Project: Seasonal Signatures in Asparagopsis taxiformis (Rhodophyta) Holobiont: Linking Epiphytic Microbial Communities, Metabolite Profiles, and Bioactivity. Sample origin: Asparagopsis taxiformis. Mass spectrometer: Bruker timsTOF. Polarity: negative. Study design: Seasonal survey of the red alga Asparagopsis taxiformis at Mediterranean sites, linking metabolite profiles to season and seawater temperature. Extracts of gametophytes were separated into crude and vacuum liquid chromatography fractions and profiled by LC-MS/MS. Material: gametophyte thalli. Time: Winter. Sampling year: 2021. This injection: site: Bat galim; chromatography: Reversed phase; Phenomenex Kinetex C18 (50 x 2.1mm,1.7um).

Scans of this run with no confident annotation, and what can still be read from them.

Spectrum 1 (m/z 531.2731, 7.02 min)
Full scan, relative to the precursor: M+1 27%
++++ (above 50% of base peak) at m/z 152.997; 303.233 [C20H31O2-]; 531.273 [C26H44O9P- (precursor)].
+++ (20-50%) at m/z 301.218 [C20H29O2-].
++ (5-20%) at m/z 171.007 [C3H8O6P-]; 279.236; 304.239; 529.253.
What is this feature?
A weak lead: LPG 20:4, C26H45O9P, [M-H]-.

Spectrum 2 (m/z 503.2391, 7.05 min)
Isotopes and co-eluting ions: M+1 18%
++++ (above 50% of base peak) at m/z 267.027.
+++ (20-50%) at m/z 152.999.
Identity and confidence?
Composition C22H41NaO9P-; not identified further. This ion alone may not settle the call.

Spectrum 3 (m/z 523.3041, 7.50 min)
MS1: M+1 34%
++++ (above 50% of base peak) at m/z 295.264 [C19H35O2-].
+++ (20-50%) at m/z 152.998; 523.301 [C25H48O9P- (precursor)].
Identity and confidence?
A weak lead: LPG 19:1, C25H49O9P, [M-H]-.

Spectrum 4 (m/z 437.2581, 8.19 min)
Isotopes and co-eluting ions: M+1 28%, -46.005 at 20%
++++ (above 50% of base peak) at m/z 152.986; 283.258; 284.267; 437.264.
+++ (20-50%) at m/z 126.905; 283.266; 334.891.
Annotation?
Tentative composition C21H41O7S-.
